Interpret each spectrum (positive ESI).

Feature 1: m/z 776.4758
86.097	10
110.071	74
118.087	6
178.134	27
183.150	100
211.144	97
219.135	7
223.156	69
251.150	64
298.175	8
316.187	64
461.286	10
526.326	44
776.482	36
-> Low-mass fragments fit 118.087 C5H12NO2+, 110.071 C5H8N3+, 86.097 C5H12N+. Eluted at 157 s.

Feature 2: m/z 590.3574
86.097	11	C5H12N+
118.087	7	C5H12NO2+
136.076	33	C8H10NO+
183.149	32	C10H19N2O+
211.144	31	C11H19N2O2+
225.801	3
229.155	100	C11H21N2O3+
235.145	23	C13H19N2O2+
263.139	24	C14H19N2O3+
328.223	45	C16H30N3O4+
383.331	3
-> Ion C30H48N5O7+, likely [M+H]+ of C30H47N5O7; structure open. Estimated probability 0.81. Eluted at 162 s.
Chance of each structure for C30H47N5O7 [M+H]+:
  CC(C)CC(NC(=O)C1CCCN1C(=O)C(NC(=O)C(N)Cc1ccc(O)cc1)C(C)C)C(=O)NC(C(=O)O)C(C)C (in silico), p=0.06
  CCC(C)C(NC(=O)C1CCCN1C(=O)C(NC(=O)C(N)Cc1ccc(O)cc1)C(C)C)C(=O)NC(C(=O)O)C(C)C (in silico), p=0.04
  not listed, p=0.90

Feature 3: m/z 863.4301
120.081	50	C8H10N+
141.102	38	C7H13N2O+
169.098	29	C8H13N2O2+
199.108	41	C9H15N2O3+
217.134	14	C13H17N2O+
219.149	12	C13H19N2O+
223.108	6	C11H15N2O3+
227.102	100	C10H15N2O4+
245.129	12	C14H17N2O2+
326.171	40	C15H24N3O5+
374.170	5
548.267	22
641.329	7
863.428	21	precursor
-> Ion C43H59N8O11+, likely [M+H]+ of C43H58N8O11; structure open. Estimated probability 0.90. Eluted at 183 s.

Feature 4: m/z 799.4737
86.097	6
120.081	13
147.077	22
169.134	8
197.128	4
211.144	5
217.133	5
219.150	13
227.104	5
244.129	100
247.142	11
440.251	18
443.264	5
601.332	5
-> Low-mass fragments fit 169.134 C9H17N2O+, 147.077 C5H11N2O3+, 120.081 C8H10N+, 86.097 C5H12N+. Eluted at 175 s.

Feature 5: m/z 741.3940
120.081	27	C8H10N+
127.087	18	C6H11N2O+
155.082	78	C7H11N2O2+
183.149	65	C10H19N2O+
188.144	15	C13H18N+
217.134	24	C13H17N2O+
230.114	100	C9H16N3O4+
240.171	15	C12H22N3O2+
252.134	23	C12H18N3O3+
337.223	50
365.218	27
484.292	33
512.287	38
741.394	78	precursor
-> Ion C36H53N8O9+, likely [M+H]+ of C36H52N8O9; structure open. Estimated probability 0.85. Eluted at 147 s.
Chance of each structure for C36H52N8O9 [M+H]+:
  CCC(C)C(NC(=O)C1CCCN1C(=O)CNC(=O)C1CCCN1C(=O)C(N)Cc1ccccc1)C(=O)N1CCCC1C(=O)NC(CC(N)=O)C(=O)O, p=0.47
  not listed, p=0.53

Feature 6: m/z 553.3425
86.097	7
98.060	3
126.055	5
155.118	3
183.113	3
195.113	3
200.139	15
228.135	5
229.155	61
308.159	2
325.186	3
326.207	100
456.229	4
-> Candidate ion formulas, none certain: C28H49N4O5S+ (94% of fragment height). Low-mass fragments fit 126.055 C6H8NO2+, 86.097 C5H12N+. Eluted at 150 s.

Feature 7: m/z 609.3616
183.077	6	C8H11N2O3+
183.149	44	C10H19N2O+
211.144	4	C11H19N2O2+
231.171	4
238.119	4
266.114	44	C12H16N3O4+
351.203	100
379.198	48	C18H27N4O5+
450.272	13	C22H36N5O5+
478.266	14	C23H36N5O6+
-> Ion C29H49N6O8+, likely [M+H]+ of C29H48N6O8; structure open. Estimated probability 0.86. Eluted at 179 s.

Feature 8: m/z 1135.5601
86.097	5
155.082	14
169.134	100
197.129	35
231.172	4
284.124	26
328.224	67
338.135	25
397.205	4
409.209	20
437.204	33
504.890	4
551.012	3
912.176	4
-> Low-mass fragments fit 169.134 C9H17N2O+, 155.082 C7H11N2O2+, 86.097 C5H12N+. Eluted at 151 s.

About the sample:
Organisms in the study include: Pseudomonas, Bacillus
Acquired on: Q Exactive
Medium: LB agar
Time: 48 h
Title: Pseud Bac timecourse 2
Accession: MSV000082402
